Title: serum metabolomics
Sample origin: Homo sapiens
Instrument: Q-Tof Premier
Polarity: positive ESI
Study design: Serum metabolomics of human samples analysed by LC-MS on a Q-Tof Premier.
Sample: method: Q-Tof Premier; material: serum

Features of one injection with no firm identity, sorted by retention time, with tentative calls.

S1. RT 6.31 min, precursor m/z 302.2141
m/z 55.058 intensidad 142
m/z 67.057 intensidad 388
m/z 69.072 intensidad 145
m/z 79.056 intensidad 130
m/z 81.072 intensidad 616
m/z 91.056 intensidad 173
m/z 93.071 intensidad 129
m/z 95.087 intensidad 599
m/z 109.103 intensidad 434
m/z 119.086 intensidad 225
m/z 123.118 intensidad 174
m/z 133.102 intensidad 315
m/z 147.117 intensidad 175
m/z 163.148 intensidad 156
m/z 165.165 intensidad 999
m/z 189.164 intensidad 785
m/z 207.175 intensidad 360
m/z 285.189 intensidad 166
Best ion formula, uncertain: C16H32NO2S+. A better scan would help confirm this. Confidence 0.79.
Annotated peaks: 285.189 C16H29O2S+ loss of NH3; 207.175 C14H23O+ loss of C2H9NOS; 189.164 C14H21+; 165.165 C12H21+; 163.148 C12H19+; 147.117 C11H15+; 133.102 C10H13+; 123.118 C9H15+; 119.086 C9H11+; 109.103 C8H13+; 95.087 C7H11+; 93.071 C7H9+; 91.056 C7H7+

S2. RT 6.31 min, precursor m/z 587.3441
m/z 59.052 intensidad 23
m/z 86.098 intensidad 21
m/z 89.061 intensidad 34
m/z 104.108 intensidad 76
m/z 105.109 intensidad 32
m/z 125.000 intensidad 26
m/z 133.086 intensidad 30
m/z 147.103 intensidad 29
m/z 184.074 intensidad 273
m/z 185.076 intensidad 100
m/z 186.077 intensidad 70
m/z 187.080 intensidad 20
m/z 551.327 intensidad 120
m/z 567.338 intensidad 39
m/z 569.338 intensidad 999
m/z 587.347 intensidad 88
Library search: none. No formula scored well. Losses from the precursor: H2O to 569.338, 2 H2O to 551.327. By mass alone: 104.108 C5H14NO+.

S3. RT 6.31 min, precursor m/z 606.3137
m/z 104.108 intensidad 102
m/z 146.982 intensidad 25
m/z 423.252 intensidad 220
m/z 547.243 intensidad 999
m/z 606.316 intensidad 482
Ion C30H50NNaO8P+, likely [M+Na]+ of C30H50NO8P; structure open. Likely class: Glycerophospholipids. Confidence 0.70.
Annotated peaks: 606.316 C30H50NNaO8P+ (precursor); 547.243 C27H41NaO8P+ loss of C3H9N; 104.108 C5H14NO+

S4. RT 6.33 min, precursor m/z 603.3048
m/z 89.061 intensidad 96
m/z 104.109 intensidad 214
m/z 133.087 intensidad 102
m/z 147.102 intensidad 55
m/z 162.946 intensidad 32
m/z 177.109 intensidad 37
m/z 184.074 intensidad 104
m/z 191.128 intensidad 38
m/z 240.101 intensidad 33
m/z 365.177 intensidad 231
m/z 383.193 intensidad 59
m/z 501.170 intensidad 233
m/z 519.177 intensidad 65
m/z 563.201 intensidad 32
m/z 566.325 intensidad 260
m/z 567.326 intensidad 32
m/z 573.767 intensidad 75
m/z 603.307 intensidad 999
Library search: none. No formula scored well. By mass alone: 104.109 C5H14NO+, 89.061 C4H9O2+. Possible markers: 104.109 (choline), 89.061 (polyethylene glycol unit).

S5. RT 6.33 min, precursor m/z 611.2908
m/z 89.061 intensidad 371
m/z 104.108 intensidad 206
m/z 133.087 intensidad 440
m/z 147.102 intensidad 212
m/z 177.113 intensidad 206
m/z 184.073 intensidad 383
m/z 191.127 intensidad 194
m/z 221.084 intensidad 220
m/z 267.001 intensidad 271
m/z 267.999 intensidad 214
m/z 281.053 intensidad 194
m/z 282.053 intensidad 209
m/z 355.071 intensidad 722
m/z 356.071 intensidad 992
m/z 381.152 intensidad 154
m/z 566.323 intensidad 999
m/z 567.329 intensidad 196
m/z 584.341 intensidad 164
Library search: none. No formula scored well. By mass alone: 104.108 C5H14NO+, 89.061 C4H9O2+. Possible markers: 104.108 (choline), 89.061 (polyethylene glycol unit).

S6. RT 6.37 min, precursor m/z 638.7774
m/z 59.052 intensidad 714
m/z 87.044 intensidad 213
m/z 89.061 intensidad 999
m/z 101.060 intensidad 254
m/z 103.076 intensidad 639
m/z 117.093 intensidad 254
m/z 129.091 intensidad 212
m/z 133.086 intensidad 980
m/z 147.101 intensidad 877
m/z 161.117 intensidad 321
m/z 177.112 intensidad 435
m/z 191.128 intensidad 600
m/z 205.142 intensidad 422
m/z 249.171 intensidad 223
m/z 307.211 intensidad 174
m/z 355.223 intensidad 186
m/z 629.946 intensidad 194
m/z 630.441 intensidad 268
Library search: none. No formula scored well. By mass alone: 117.093 C6H13O2+, 89.061 C4H9O2+, 87.044 C4H7O2+. Possible markers: 89.061 (polyethylene glycol unit).

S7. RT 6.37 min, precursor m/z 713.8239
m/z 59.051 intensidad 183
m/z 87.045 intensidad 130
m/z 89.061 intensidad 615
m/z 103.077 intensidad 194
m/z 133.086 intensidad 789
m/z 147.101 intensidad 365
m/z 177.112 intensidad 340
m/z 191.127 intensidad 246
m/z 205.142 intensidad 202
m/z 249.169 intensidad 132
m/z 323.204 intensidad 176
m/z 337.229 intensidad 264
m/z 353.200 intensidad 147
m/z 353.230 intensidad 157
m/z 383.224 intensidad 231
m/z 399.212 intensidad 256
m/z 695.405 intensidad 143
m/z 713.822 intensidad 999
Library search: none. No formula scored well. By mass alone: 89.061 C4H9O2+, 87.045 C4H7O2+. Possible markers: 89.061 (polyethylene glycol unit).

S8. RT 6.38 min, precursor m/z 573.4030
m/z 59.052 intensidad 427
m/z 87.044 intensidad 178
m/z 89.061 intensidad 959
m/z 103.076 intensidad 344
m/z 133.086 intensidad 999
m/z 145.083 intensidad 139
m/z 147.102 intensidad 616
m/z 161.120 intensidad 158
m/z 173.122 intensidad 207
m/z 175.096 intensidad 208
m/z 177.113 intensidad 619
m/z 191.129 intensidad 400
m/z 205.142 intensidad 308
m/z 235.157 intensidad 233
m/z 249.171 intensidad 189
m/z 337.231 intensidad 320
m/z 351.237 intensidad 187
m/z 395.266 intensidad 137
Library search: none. No formula scored well. By mass alone: 89.061 C4H9O2+, 87.044 C4H7O2+. Possible markers: 89.061 (polyethylene glycol unit).

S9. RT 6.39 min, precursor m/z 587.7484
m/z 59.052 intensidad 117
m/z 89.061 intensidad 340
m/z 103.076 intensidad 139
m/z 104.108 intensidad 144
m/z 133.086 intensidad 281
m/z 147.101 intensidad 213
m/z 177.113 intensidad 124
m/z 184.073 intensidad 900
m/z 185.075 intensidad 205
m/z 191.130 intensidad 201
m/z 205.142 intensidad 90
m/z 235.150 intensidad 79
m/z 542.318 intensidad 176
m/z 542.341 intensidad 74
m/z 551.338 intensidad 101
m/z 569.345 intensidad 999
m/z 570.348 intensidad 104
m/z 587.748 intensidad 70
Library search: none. No formula scored well. By mass alone: 104.108 C5H14NO+, 89.061 C4H9O2+. Possible markers: 89.061 (polyethylene glycol unit).

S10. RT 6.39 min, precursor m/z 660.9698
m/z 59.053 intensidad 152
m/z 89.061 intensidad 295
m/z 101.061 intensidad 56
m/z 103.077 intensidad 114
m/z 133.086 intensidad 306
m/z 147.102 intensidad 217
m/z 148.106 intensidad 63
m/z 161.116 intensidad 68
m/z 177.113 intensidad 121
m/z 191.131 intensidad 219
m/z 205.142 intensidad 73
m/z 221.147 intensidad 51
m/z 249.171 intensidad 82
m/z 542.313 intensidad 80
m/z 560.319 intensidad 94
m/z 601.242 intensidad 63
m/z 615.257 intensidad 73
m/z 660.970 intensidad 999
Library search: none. No formula scored well. By mass alone: 89.061 C4H9O2+. Possible markers: 89.061 (polyethylene glycol unit).

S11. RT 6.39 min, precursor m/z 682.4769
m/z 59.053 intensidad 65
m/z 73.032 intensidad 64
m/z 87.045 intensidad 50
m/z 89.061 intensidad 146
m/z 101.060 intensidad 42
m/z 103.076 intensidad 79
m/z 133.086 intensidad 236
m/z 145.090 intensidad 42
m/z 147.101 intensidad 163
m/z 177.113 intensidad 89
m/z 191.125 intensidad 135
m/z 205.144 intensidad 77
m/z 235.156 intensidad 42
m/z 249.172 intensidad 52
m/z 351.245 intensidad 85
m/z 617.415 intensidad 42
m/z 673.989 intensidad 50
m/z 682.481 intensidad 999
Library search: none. No formula scored well. By mass alone: 89.061 C4H9O2+, 87.045 C4H7O2+. Possible markers: 89.061 (polyethylene glycol unit).

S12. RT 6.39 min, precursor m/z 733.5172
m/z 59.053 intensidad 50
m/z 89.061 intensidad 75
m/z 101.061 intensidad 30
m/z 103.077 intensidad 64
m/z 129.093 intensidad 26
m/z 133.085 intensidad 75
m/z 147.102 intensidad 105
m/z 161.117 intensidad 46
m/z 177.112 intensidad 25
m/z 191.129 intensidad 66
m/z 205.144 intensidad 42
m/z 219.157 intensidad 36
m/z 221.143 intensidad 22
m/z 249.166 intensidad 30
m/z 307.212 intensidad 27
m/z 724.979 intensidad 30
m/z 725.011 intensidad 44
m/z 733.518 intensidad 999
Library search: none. No formula scored well. By mass alone: 129.093 C7H13O2+, 103.077 C5H11O2+, 101.061 C5H9O2+, 89.061 C4H9O2+. Possible markers: 89.061 (polyethylene glycol unit).

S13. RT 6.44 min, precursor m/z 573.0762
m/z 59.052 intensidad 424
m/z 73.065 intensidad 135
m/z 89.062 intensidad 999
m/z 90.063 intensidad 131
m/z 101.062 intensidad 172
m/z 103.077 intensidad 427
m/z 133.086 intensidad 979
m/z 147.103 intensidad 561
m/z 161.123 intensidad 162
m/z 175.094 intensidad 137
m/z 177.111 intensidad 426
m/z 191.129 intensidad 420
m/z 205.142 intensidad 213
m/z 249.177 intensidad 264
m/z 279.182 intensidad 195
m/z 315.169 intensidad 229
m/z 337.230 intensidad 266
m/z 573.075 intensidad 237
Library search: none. No formula scored well. By mass alone: 103.077 C5H11O2+.

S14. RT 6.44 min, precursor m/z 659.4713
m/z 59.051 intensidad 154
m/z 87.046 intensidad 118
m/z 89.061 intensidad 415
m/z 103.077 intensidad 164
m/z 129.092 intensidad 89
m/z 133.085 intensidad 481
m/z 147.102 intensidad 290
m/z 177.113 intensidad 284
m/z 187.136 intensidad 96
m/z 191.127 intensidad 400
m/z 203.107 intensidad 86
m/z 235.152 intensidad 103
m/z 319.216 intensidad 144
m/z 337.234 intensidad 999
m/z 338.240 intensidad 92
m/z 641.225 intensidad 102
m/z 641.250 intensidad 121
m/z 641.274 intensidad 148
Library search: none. No formula scored well. By mass alone: 103.077 C5H11O2+, 89.061 C4H9O2+. Possible markers: 89.061 (polyethylene glycol unit).

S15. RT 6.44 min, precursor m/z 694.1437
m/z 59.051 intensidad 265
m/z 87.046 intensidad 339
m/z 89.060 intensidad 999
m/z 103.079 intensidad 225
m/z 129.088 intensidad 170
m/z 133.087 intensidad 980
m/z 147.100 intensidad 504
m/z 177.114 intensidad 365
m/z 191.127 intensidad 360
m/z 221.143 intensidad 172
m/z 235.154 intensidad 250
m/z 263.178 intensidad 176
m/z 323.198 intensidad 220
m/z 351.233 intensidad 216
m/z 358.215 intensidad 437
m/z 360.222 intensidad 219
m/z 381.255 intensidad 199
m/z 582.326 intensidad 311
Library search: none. No formula scored well. By mass alone: 89.060 C4H9O2+. Possible markers: 89.060 (polyethylene glycol unit).

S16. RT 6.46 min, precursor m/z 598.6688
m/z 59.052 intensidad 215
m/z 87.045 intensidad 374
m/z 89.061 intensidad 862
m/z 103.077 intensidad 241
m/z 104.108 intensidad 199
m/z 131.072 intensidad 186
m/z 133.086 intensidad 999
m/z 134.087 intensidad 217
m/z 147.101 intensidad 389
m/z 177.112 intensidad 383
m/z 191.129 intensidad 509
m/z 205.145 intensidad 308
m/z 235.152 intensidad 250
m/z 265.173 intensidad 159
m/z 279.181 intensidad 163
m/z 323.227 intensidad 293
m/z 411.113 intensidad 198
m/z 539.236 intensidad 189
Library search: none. No formula scored well. By mass alone: 104.108 C5H14NO+, 103.077 C5H11O2+, 89.061 C4H9O2+, 87.045 C4H7O2+. Possible markers: 104.108 (choline), 89.061 (polyethylene glycol unit).

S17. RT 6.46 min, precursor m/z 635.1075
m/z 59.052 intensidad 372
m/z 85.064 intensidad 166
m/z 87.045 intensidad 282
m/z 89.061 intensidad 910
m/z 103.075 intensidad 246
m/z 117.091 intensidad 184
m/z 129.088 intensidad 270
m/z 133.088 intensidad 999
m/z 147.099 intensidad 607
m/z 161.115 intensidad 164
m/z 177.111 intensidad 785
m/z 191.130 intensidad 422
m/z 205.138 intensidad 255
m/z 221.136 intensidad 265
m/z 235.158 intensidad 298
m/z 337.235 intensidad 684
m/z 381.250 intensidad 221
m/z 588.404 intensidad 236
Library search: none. No formula scored well. By mass alone: 89.061 C4H9O2+, 87.045 C4H7O2+. Possible markers: 89.061 (polyethylene glycol unit).

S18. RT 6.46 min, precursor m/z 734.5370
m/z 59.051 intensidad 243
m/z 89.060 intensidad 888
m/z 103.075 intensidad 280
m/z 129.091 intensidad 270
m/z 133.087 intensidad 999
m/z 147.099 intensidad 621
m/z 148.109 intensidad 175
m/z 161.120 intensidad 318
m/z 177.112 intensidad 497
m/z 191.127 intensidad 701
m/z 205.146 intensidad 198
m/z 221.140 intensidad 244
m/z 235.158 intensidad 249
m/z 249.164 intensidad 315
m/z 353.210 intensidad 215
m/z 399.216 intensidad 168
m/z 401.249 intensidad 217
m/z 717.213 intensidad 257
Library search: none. No formula scored well. By mass alone: 89.060 C4H9O2+. Possible markers: 89.060 (polyethylene glycol unit).

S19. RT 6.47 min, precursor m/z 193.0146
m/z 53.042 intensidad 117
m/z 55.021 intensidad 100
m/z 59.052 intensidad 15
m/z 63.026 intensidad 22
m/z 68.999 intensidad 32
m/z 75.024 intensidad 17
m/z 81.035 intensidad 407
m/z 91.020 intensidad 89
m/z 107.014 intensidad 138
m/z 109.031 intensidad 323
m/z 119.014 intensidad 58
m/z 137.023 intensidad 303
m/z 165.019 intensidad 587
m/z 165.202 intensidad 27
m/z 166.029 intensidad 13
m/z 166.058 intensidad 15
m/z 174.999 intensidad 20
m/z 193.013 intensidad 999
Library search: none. No formula scored well. Losses from the precursor: C3H2O3 to 107.014.

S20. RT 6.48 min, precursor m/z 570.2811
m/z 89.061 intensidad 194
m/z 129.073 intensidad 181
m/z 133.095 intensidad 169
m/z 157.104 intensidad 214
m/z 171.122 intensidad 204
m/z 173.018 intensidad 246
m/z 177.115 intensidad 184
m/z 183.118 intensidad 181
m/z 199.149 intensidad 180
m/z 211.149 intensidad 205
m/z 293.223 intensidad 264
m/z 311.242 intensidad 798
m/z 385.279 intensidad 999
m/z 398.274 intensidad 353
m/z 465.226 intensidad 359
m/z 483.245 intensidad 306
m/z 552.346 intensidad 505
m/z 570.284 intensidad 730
Best ion formula, uncertain: C28H45NO9P+.

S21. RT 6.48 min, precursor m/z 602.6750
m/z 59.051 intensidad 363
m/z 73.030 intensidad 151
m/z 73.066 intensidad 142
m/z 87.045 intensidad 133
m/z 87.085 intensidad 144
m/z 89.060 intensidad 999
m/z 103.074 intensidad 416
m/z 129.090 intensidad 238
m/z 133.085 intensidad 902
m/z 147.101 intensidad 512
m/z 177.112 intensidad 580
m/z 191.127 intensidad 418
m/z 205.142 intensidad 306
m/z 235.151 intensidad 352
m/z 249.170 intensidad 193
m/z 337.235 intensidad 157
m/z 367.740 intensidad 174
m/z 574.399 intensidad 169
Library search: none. No formula scored well. By mass alone: 89.060 C4H9O2+, 87.045 C4H7O2+, 73.066 C4H9O+. Possible markers: 89.060 (polyethylene glycol unit).

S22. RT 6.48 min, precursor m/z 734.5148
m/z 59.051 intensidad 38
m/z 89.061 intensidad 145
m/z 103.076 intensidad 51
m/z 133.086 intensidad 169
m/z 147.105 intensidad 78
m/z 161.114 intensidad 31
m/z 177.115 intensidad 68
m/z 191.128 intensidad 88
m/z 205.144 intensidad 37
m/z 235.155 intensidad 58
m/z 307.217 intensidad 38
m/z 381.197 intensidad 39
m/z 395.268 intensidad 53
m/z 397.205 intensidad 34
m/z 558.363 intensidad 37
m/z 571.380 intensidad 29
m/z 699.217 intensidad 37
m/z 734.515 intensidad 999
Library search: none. No formula scored well. By mass alone: 89.061 C4H9O2+. Possible markers: 89.061 (polyethylene glycol unit).

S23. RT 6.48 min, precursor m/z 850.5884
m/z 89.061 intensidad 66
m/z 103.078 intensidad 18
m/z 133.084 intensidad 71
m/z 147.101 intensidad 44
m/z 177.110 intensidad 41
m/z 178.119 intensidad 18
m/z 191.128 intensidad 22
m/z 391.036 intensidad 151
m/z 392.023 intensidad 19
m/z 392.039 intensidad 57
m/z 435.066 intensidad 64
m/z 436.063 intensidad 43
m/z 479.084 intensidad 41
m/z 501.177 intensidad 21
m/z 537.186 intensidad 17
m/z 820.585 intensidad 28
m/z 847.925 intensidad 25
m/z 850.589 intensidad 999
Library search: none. No formula scored well. Losses from the precursor: CH2O to 820.585. By mass alone: 89.061 C4H9O2+. Possible markers: 89.061 (polyethylene glycol unit).

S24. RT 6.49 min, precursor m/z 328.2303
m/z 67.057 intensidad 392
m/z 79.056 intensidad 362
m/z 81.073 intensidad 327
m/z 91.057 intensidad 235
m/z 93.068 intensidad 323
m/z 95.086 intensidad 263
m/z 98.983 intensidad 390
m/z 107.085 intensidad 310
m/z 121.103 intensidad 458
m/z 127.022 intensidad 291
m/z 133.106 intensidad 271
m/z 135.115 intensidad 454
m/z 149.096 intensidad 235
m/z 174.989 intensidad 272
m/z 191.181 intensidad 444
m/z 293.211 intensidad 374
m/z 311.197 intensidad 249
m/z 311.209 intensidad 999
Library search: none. No formula scored well. By mass alone: 121.103 C9H13+, 95.086 C7H11+, 79.056 C6H7+.

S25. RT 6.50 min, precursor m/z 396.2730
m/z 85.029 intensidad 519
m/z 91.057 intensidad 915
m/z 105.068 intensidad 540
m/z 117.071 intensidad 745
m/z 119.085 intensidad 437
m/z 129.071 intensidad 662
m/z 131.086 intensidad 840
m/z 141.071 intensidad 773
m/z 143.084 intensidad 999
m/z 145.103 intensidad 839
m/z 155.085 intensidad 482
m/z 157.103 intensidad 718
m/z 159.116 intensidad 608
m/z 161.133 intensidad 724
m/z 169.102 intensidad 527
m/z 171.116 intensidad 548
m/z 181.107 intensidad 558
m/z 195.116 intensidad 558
Best ion formula, uncertain: C22H38NO5+. Confidence 0.71.
Candidates for C22H34O5 [M+NH4]+, with the chance of each: Pleuromutilin, C=CC1(C)CC(OC(=O)CO)C2(C)C(C)CCC3(CCC(=O)C32)C(C)C1O, p=11%; something else, p=89%
Annotated peaks: 195.116 C15H15+; 181.107 C7H17O5+; 169.102 C13H13+; 161.133 C12H17+; 157.103 C12H13+; 155.085 C12H11+; 145.103 C11H13+; 141.071 C11H9+; 131.086 C10H11+; 129.071 C10H9+; 119.085 C9H11+; 117.071 C9H9+; 85.029 C4H5O2+
